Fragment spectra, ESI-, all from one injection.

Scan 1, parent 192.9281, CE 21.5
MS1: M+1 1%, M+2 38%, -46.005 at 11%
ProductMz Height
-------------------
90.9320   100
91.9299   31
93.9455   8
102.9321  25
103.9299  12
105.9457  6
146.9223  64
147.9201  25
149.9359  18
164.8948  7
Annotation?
Likely inorganic or metal-containing ion. Confidence 0.80. RT = 15.6 min

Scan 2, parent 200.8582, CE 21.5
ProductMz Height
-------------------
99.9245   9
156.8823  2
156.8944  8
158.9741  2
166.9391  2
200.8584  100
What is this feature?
Likely inorganic or metal-containing ion. Confidence 0.80. RT = 15.6 min

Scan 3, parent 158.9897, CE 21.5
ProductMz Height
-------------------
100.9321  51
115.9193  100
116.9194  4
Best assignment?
Likely inorganic or metal-containing ion. Confidence 0.80. The spectrum may be mixed. RT = 15.6 min

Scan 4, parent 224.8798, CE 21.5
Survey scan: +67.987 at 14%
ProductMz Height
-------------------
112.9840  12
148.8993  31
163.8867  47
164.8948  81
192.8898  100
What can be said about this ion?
Likely inorganic or metal-containing ion. Confidence 0.80. RT = 15.6 min

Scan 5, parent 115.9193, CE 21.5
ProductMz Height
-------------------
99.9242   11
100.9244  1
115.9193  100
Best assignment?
Likely inorganic or metal-containing ion. A better scan would help confirm this. Confidence 0.78. RT = 15.6 min

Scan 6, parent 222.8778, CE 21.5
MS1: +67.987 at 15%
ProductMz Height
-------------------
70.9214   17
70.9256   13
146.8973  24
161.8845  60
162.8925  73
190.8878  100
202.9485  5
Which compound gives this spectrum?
Likely inorganic or metal-containing ion. Confidence 0.80. RT = 15.6 min

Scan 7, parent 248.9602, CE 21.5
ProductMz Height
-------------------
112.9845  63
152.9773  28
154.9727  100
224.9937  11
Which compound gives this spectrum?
Likely inorganic or metal-containing ion. Confidence 0.80. RT = 15.6 min

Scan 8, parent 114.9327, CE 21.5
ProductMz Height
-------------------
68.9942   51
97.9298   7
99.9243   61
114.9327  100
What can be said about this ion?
Likely inorganic or metal-containing ion. A better scan would help confirm this. Confidence 0.78. The spectrum may be mixed. RT = 15.7 min

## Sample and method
Species: Solanum lycopersicum
Instrument: Thermo Q Exactive Plus Orbitrap
Preparation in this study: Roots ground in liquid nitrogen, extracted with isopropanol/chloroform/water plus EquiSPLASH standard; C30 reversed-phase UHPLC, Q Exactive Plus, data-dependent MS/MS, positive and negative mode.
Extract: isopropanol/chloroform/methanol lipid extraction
Strain: Moneymaker
Method: C30 reversed phase, negative mode
Material: roots
Treatment: hypoxia (48 h waterlogging)
Project: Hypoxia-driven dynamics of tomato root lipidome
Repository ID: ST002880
